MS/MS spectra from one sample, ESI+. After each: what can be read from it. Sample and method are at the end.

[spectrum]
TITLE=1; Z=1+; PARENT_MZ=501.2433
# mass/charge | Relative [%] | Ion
272.130 | 100 | C16H18NO3+
107.050 | 22 | C7H7O+
366.173 | 15 | C22H24NO4+ (loss of C8H9NO)
136.077 | 13 | C8H10NO+
501.242 | 12 | C30H33N2O5+ (precursor)
254.120 | 6 | C16H16NO2+
260.130 | 6 | C15H18NO3+
154.088 | 5 | C8H12NO2+
200.109 | 3 | 
Assignment: Tentative composition C30H33N2O5+. tR 4.7 min.

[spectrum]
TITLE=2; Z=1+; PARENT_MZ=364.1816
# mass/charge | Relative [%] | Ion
221.155 | 100 | 
193.160 | 52 | C13H21O+ (loss of C3H9NO5S)
126.023 | 42 | C2H8NO3S+
97.066 | 33 | C6H9O+
81.071 | 30 | C6H9+
346.171 | 29 | C16H28NO5S+ (loss of H2O)
95.087 | 27 | C7H11+
79.055 | 26 | C6H7+
99.082 | 24 | C6H11O+
67.055 | 23 | C5H7+
71.086 | 19 | C5H11+
123.082 | 19 | C8H11O+
220.066 | 16 | C8H14NO4S+ (loss of C8H16O2)
113.061 | 15 | C6H9O2+
133.102 | 14 | C10H13+
93.071 | 13 | C7H9+
55.055 | 13 | C4H7+
105.071 | 13 | C8H9+
119.087 | 13 | C9H11+
71.050 | 12 | C4H7O+
248.098 | 12 | C10H18NO4S+ (loss of C6H12O2)
177.129 | 11 | 
239.166 | 11 | C14H23O3+ (loss of C2H7NO3S)
107.086 | 11 | C8H11+
99.045 | 10 | C5H7O2+
125.061 | 10 | C7H9O2+
232.066 | 10 | C9H14NO4S+ (loss of C7H16O2)
69.071 | 10 | C5H9+
Assignment: Ion C16H30NO6S+, likely [M+H]+ of C16H29NO6S; structure open. tR 4.7 min.
Chance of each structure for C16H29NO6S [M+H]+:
0.15 CCCCCC(=O)CCC(=O)CCCCC(=O)NCCS(=O)(=O)O (in silico)
0.03 CCCCCC(=O)CCCC(=O)CCCC(=O)NCCS(=O)(=O)O (in silico)
0.82 none of these

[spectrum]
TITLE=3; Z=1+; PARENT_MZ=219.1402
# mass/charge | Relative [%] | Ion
177.093 | 100 | C11H13O2+ (loss of C3H6)
219.140 | 75 | C14H19O2+ (precursor)
164.085 | 32 | 
121.066 | 19 | C8H9O+ (loss of C6H10O)
149.061 | 16 | C9H9O2+ (loss of C5H10)
163.077 | 15 | C10H11O2+ (loss of C4H8)
135.045 | 14 | C8H7O2+ (loss of C6H12)
149.098 | 10 | C10H13O+ (loss of C4H6O)
91.055 | 7 | C7H7+ (loss of C7H12O2)
191.108 | 7 | C12H15O2+ (loss of C2H4)
107.050 | 6 | C7H7O+ (loss of C7H12O)
159.118 | 6 | C12H15+ (loss of C2H4O2)
105.071 | 5 | C8H9+ (loss of C6H10O2)
131.087 | 5 | C10H11+ (loss of C4H8O2)
135.082 | 5 | C9H11O+ (loss of C5H8O)
93.071 | 5 | C7H9+ (loss of C7H10O2)
203.144 | 4 | 
123.045 | 4 | 
109.066 | 3 | 
55.055 | 3 | 
117.072 | 3 | 
Assignment: Tentative composition C14H19O2+. A better scan would help confirm this. tR 4.7 min.
Chance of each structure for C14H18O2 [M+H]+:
0.07 2,2,7,7-tetramethyl-3,6-dihydrofuro[3,2-g][1]benzofuran, CC1(C)Cc2ccc3c(c2O1)OC(C)(C)C3
0.03 3,8-dimethyl-2,3,4,7,8,9-hexahydropyrano[2,3-g]chromene, CC1COc2cc3c(cc2C1)OCC(C)C3
0.90 none of these

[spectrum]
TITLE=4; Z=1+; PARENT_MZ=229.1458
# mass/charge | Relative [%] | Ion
229.145 | 100 | C12H21O4+ (precursor)
147.118 | 69 | C11H15+ (loss of CH6O4)
81.071 | 40 | C6H9+ (loss of C6H12O4)
165.129 | 32 | C11H17O+ (loss of CH2O2 + H2O)
119.087 | 22 | C9H11+ (loss of C3H10O4)
123.118 | 21 | C9H15+ (loss of C3H6O4)
105.071 | 21 | C8H9+ (loss of C4H12O4)
175.113 | 19 | C12H15O+ (loss of 3 H2O)
91.055 | 19 | C7H7+ (loss of C5H14O4)
157.103 | 16 | C12H13+ (loss of H8O4)
67.055 | 16 | C5H7+ (loss of C7H14O4)
121.102 | 14 | C9H13+ (loss of C3H8O4)
109.066 | 11 | C7H9O+ (loss of C5H12O3)
97.066 | 10 | C6H9O+ (loss of C6H12O3)
79.055 | 9 | C6H7+ (loss of C6H14O4)
69.071 | 8 | C5H9+ (loss of C7H12O4)
193.124 | 8 | C12H17O2+ (loss of 2 H2O)
93.071 | 8 | C7H9+ (loss of C5H12O4)
107.086 | 7 | C8H11+ (loss of C4H10O4)
133.102 | 6 | C10H13+ (loss of C2H8O4)
95.086 | 6 | C7H11+ (loss of C5H10O4)
129.071 | 5 | C10H9+ (loss of C2H12O4)
109.102 | 5 | C8H13+ (loss of C4H8O4)
55.019 | 5 | C3H3O+ (loss of C9H18O3)
211.134 | 5 | C12H19O3+ (loss of H2O)
83.086 | 4 | C6H11+ (loss of C6H10O4)
55.055 | 4 | C4H7+ (loss of C8H14O4)
95.050 | 4 | C6H7O+ (loss of C6H14O3)
Assignment: A weak lead: FA 12:2;O2, C12H20O4, [M+H]+. A better scan would help confirm this. tR 4.7 min.

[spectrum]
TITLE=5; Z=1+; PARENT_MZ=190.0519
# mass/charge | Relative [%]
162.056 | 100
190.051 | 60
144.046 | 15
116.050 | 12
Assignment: Composition C7H12NO3S+; not identified further. tR 4.7 min.

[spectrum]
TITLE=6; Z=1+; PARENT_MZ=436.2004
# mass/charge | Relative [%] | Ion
107.050 | 100 | C7H7O+
97.066 | 11 | C6H9O+
105.034 | 11 | C7H5O+
79.055 | 9 | C6H7+
181.052 | 9 | C9H9O4+
55.055 | 8 | C4H7+
107.086 | 8 | C8H11+
95.086 | 8 | C7H11+
97.029 | 7 | C5H5O2+
164.186 | 7 | 
67.055 | 6 | C5H7+
Assignment: Ion C22H30NO8+, likely [M+NH4]+ of C22H26O8; structure open. tR 4.7 min.

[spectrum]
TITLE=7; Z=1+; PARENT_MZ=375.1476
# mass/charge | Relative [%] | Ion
151.040 | 100 | C8H7O3+
137.061 | 41 | C8H9O2+
119.050 | 30 | C8H7O+
91.055 | 21 | C7H7+
107.050 | 17 | C7H7O+
179.072 | 15 | C10H11O3+ (loss of C10H12O4)
151.077 | 15 | C9H11O2+
81.034 | 13 | C5H5O+
203.072 | 11 | C12H11O3+ (loss of C8H12O4)
205.088 | 8 | C12H13O3+ (loss of C8H10O4)
109.066 | 8 | C7H9O+
147.045 | 8 | C9H7O2+
153.056 | 7 | C8H9O3+
327.126 | 7 | C19H19O5+ (loss of CH4O2)
157.066 | 7 | C11H9O+
189.093 | 7 | C12H13O2+ (loss of C8H10O5)
178.064 | 6 | 
161.062 | 6 | C10H9O2+
233.083 | 6 | C13H13O4+ (loss of C7H10O3)
129.071 | 5 | C10H9+
195.066 | 5 | C10H11O4+ (loss of C10H12O3)
321.115 | 5 | C20H17O4+ (loss of 3 H2O)
79.055 | 5 | C6H7+
196.075 | 5 | 
95.050 | 4 | C6H7O+
175.077 | 4 | C11H11O2+
81.071 | 4 | C6H9+
55.019 | 4 | 
Assignment: Ion C20H23O7+, likely [M+H]+ of C20H22O7; structure open. tR 4.7 min.
Chance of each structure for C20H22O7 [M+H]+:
0.39 COc1cc(C(=O)C(C)OC(C)C(=O)c2ccc(O)c(OC)c2)ccc1O
0.04 COc1cc(C(=O)C(CO)Oc2ccc(C=CCO)cc2OC)ccc1O (in silico)
0.03 COc1cc(C2Oc3cc(C=CCO)cc(OC)c3OC2CO)ccc1O
0.54 none of these

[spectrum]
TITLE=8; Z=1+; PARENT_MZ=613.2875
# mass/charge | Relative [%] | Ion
462.271 | 100 | 
126.023 | 63 | C2H8NO3S+
480.281 | 61 | 
498.293 | 38 | C23H48NO6S2+ (loss of C3HNO4)
337.255 | 29 | 
227.145 | 18 | 
319.243 | 17 | 
516.302 | 15 | C26H46NO7S+ (loss of H3NO3S)
209.134 | 15 | 
208.065 | 13 | C7H14NO4S+
159.118 | 13 | C12H15+
95.086 | 12 | C7H11+
199.149 | 11 | C15H19+
119.087 | 9 | C9H11+
157.103 | 8 | C12H13+
107.086 | 8 | C8H11+
131.086 | 8 | C10H11+
213.165 | 8 | 
81.071 | 8 | C6H9+
241.197 | 8 | 
147.118 | 7 | C11H15+
93.071 | 7 | C7H9+
211.150 | 7 | 
185.134 | 7 | 
105.071 | 7 | C8H9+
533.326 | 7 | C26H49N2O7S+ (loss of SO3)
227.181 | 6 | 
145.102 | 6 | C11H13+
Assignment: Tentatively 3-Sulfocholyltaurine, CC(CCC(=O)NCCS(=O)(=O)O)C1CCC2C3C(O)CC4CC(OS(=O)(=O)O)CCC4(C)C3CC(O)C12C or a related isomer (C26H45NO10S2, [M+NH4]+). Likely class: Steroids and steroid derivatives. tR 4.7 min.
Chance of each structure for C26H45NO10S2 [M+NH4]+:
0.26 3-Sulfocholyltaurine, CC(CCC(=O)NCCS(=O)(=O)O)C1CCC2C3C(O)CC4CC(OS(=O)(=O)O)CCC4(C)C3CC(O)C12C
0.16 CC(CCC(=O)NCCS(=O)(=O)O)C1CCC2C3C(OS(=O)(=O)O)CC4CC(O)CCC4(C)C3CC(O)C12C
0.58 none of these

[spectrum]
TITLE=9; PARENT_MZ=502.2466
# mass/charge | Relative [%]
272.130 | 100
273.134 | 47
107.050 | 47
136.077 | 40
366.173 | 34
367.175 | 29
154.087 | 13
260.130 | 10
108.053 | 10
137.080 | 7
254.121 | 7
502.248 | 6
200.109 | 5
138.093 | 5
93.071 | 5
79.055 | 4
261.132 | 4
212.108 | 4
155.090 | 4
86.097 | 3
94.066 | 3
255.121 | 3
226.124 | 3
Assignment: Tentative composition C30H33N2O5+. What was isolated is the M+1 isotope of that ion. tR 4.7 min.

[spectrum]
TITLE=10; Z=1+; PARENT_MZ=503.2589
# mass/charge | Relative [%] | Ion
272.130 | 100 | C16H18NO3+
366.173 | 27 | C22H24NO4+ (loss of C8H11NO)
107.050 | 26 | C7H7O+
138.093 | 26 | C8H12NO+
503.258 | 12 | C30H35N2O5+ (precursor)
260.130 | 7 | C15H18NO3+
154.088 | 7 | C8H12NO2+
254.119 | 7 | C16H16NO2+
212.109 | 4 | 
200.109 | 4 | 
94.066 | 3 | 
Assignment: Tentative composition C30H35N2O5+. tR 4.8 min.

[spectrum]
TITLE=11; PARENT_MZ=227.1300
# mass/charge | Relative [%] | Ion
123.082 | 100 | C8H11O+ (loss of C4H8O3)
111.045 | 49 | C6H7O2+ (loss of C6H12O2)
121.103 | 48 | C9H13+ (loss of C3H6O4)
163.114 | 47 | C11H15O+ (loss of CH2O2 + H2O)
191.108 | 34 | C12H15O2+ (loss of 2 H2O)
83.050 | 31 | C5H7O+ (loss of C7H12O3)
169.087 | 31 | C9H13O3+ (loss of C3H6O)
227.129 | 30 | C12H19O4+ (precursor)
149.098 | 29 | C10H13O+ (loss of C2H6O3)
181.124 | 29 | C11H17O2+ (loss of CH2O2)
153.129 | 28 | C10H17O+ (loss of C2H2O3)
109.066 | 25 | C7H9O+ (loss of C5H10O3)
145.102 | 24 | C11H13+ (loss of CH6O4)
93.071 | 21 | C7H9+ (loss of C5H10O4)
67.055 | 21 | C5H7+ (loss of C7H12O4)
81.071 | 20 | C6H9+ (loss of C6H10O4)
111.081 | 19 | C7H11O+ (loss of C5H8O3)
99.081 | 19 | C6H11O+ (loss of C6H8O3)
107.086 | 18 | C8H11+ (loss of C4H8O4)
135.082 | 16 | C9H11O+ (loss of C3H8O3)
79.055 | 16 | C6H7+ (loss of C6H12O4)
167.108 | 15 | C10H15O2+ (loss of C2H4O2)
97.066 | 14 | C6H9O+ (loss of C6H10O3)
135.118 | 14 | C10H15+ (loss of C2H4O4)
209.120 | 13 | C12H17O3+ (loss of H2O)
55.018 | 13 | C3H3O+ (loss of C9H16O3)
109.102 | 13 | C8H13+ (loss of C4H6O4)
119.086 | 11 | C9H11+ (loss of C3H8O4)
Assignment: Ion C12H19O4+, likely [M+H]+ of C12H18O4; structure open. A better scan would help confirm this. tR 4.8 min.

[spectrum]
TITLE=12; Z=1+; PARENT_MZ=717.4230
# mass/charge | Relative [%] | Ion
70.066 | 100 | C4H8N+
86.097 | 74 | C5H12N+
229.157 | 70 | 
120.082 | 60 | C8H10N+
185.167 | 35 | C10H21N2O+
72.081 | 30 | C4H10N+
489.277 | 30 | 
213.161 | 26 | C11H21N2O2+
277.121 | 13 | 
360.229 | 9 | 
649.832 | 6 | 
273.738 | 6 | 
303.161 | 6 | 
84.045 | 6 | C4H6NO+
98.995 | 5 | 
Assignment: Ion C36H57N6O9+, likely [M+H]+ of C36H56N6O9; structure open. A better scan would help confirm this. tR 4.8 min.

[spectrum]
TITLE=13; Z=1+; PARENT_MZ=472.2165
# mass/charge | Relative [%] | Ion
107.050 | 100 | C7H7O+
472.216 | 50 | C22H34NO10+ (precursor)
366.173 | 36 | C15H28NO9+ (loss of C7H6O)
154.088 | 22 | C8H12NO2+
260.130 | 19 | C15H18NO3+
258.115 | 18 | C15H16NO3+
200.109 | 11 | C13H14NO+
94.066 | 9 | 
306.151 | 8 | C20H20NO2+ (loss of C2H14O8)
79.055 | 8 | C6H7+
186.093 | 6 | C12H12NO+
198.093 | 6 | C13H12NO+
136.077 | 6 | 
365.165 | 6 | 
259.122 | 5 | 
364.159 | 4 | C15H26NO9+ (loss of C7H8O)
292.136 | 4 | 
242.119 | 3 | 
Assignment: Tentative composition C22H34NO10+. A better scan would help confirm this. tR 4.8 min.

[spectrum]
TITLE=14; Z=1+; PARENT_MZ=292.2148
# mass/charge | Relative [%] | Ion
99.045 | 100 | C5H7O2+ (loss of C9H23NO3)
117.056 | 58 | C5H9O3+ (loss of C9H21NO2)
71.050 | 55 | C4H7O+
87.045 | 40 | C4H7O2+
221.156 | 35 | C14H21O2+ (loss of H9NO3)
239.166 | 32 | C14H23O3+ (loss of 2 H2O + NH3)
95.086 | 30 | C7H11+ (loss of C7H19NO5)
69.071 | 26 | C5H9+
115.040 | 25 | C5H7O3+ (loss of C9H23NO2)
139.077 | 20 | C8H11O2+ (loss of C6H19NO3)
67.055 | 18 | C5H7+
123.081 | 17 | C8H11O+ (loss of C6H19NO4)
97.066 | 14 | C6H9O+ (loss of C8H21NO4)
81.071 | 14 | C6H9+
99.081 | 13 | C6H11O+ (loss of C8H19NO4)
79.055 | 12 | C6H7+
111.081 | 12 | C7H11O+ (loss of C7H19NO4)
105.071 | 11 | C8H9+ (loss of C6H21NO5)
55.055 | 11 | C4H7+
91.055 | 11 | C7H7+
83.086 | 11 | C6H11+
93.070 | 10 | C7H9+ (loss of C7H21NO5)
203.145 | 10 | C14H19O+ (loss of H11NO4)
57.034 | 10 | C3H5O+
109.102 | 9 | C8H13+ (loss of C6H17NO5)
119.087 | 9 | C9H11+ (loss of C5H19NO5)
147.081 | 8 | C10H11O+ (loss of C4H19NO4)
175.149 | 8 | C13H19+ (loss of CH11NO5)
Assignment: A weak lead: FA 14:1;O3, C14H26O5, [M+NH4]+. tR 4.9 min.

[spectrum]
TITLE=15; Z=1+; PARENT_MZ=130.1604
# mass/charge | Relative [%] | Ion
130.160 | 100 | C8H20N+ (precursor)
88.113 | 53 | C5H14N+ (loss of C3H6)
87.005 | 22 | 
74.097 | 11 | C4H12N+ (loss of C4H8)
74.024 | 10 | 
57.071 | 9 | C4H9+ (loss of C4H11N)
84.081 | 5 | 
84.045 | 4 | 
113.965 | 4 | 
78.000 | 3 | 
85.065 | 3 | 
86.097 | 2 | C5H12N+ (loss of C3H8)
89.940 | 2 | 
107.951 | 2 | 
69.085 | 2 | 
104.114 | 2 | 
Assignment: Tentative composition C8H20N+. A better scan would help confirm this. tR 4.9 min.

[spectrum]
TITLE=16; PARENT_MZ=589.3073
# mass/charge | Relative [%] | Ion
343.168 | 100 | 
589.306 | 44 | C33H41N4O6+ (precursor)
164.072 | 19 | C9H10NO2+
136.077 | 14 | C8H10NO+
225.140 | 8 | C15H17N2+
211.125 | 6 | C14H15N2+
180.104 | 6 | C10H14NO2+
465.230 | 5 | C28H33O6+ (loss of C5H8N4)
344.171 | 5 | 
272.130 | 5 | C16H18NO3+
464.222 | 4 | 
552.605 | 3 | 
285.007 | 3 | 
Assignment: Tentatively C=CC1=C(C)C(CC2=NC(=Cc3[nH]c(CC4NC(=O)C(C)=C4CC)c(C)c3CCC(=O)O)C(CCC(=O)O)=C2C)NC1=O (C33H40N4O6, [M+H]+). Likely class: Tetrapyrroles and derivatives. tR 4.9 min.
Chance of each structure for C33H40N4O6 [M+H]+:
0.63 C=CC1=C(C)C(CC2=NC(=Cc3[nH]c(CC4NC(=O)C(C)=C4CC)c(C)c3CCC(=O)O)C(CCC(=O)O)=C2C)NC1=O
0.37 none of these

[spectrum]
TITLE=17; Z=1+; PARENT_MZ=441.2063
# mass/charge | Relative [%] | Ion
177.056 | 100 | C10H9O3+ feruloyl acylium
145.030 | 53 | C9H5O2+
265.157 | 30 | 
117.034 | 15 | C8H5O+
149.061 | 6 | C9H9O2+ (piece *C=Cc1ccc(O)c(OC)c1)
441.205 | 4 | C24H29N2O6+ (precursor)
89.039 | 3 | 
248.131 | 3 | 
Assignment: [M+H]+ of C24H28N2O6, probably Diferuloyl putrescine, COc1cc(C=CC(=O)NCCCCNC(=O)C=Cc2ccc(O)c(OC)c2)ccc1O. Likely class: Cinnamic acids and derivatives. A better scan would help confirm this. tR 4.9 min.
Chance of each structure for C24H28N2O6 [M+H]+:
0.75 Diferuloyl putrescine, COc1cc(C=CC(=O)NCCCCNC(=O)C=Cc2ccc(O)c(OC)c2)ccc1O
0.25 none of these

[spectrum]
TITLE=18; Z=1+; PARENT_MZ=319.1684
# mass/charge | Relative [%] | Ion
148.077 | 100 | C9H10NO+ (loss of C8H13NO3)
166.088 | 75 | C9H12NO2+ (loss of C8H11NO2)
194.083 | 50 | C10H12NO3+ (loss of C7H11NO)
273.162 | 19 | C16H21N2O2+ (loss of CH2O2)
301.157 | 17 | C17H21N2O3+ (loss of H2O)
106.066 | 13 | C7H8N+
134.061 | 13 | C8H8NO+ (loss of C9H15NO3)
124.077 | 8 | C7H10NO+ (loss of C10H13NO3)
176.072 | 6 | C10H10NO2+ (loss of C7H13NO2)
93.071 | 6 | C7H9+
149.085 | 6 | 
95.086 | 5 | C7H11+
291.172 | 4 | C16H23N2O3+ (loss of CO)
319.166 | 4 | C17H23N2O4+ (precursor)
132.082 | 4 | C9H10N+ (loss of C8H13NO4)
256.098 | 4 | C15H14NO3+ (loss of C2H9NO)
135.070 | 4 | 
136.077 | 3 | 
86.097 | 3 | 
120.082 | 3 | 
Assignment: Ion C17H23N2O4+, likely [M+H]+ of C17H22N2O4; structure open. A better scan would help confirm this. tR 4.9 min.

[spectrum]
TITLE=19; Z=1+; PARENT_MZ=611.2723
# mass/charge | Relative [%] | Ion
478.266 | 100 | 
126.023 | 99 | C2H8NO3S+
514.288 | 80 | C26H44NO7S+ (loss of H3NO3S)
335.239 | 66 | 
460.255 | 51 | 
208.066 | 32 | C7H14NO4S+
496.278 | 29 | C23H46NO6S2+ (loss of C3HNO4)
227.145 | 21 | 
531.315 | 21 | C26H47N2O7S+ (loss of SO3)
317.228 | 21 | 
209.133 | 19 | 
235.150 | 19 | 
183.118 | 15 | C14H15+
157.103 | 14 | C12H13+
199.149 | 13 | C15H19+
211.150 | 13 | 
353.250 | 13 | 
119.087 | 13 | C9H11+
169.102 | 12 | C13H13+
185.135 | 12 | 
145.102 | 11 | C11H13+
225.166 | 11 | 
253.160 | 11 | 
159.118 | 10 | C12H15+
197.134 | 9 | 
95.086 | 9 | C7H11+
223.150 | 9 | 
171.118 | 8 | C13H15+
Assignment: Ion C26H47N2O10S2+, likely [M+NH4]+ of C26H43NO10S2; structure open. A better scan would help confirm this. tR 5.0 min.

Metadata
Species: Mus musculus
Acquired on: Q Exactive
Project: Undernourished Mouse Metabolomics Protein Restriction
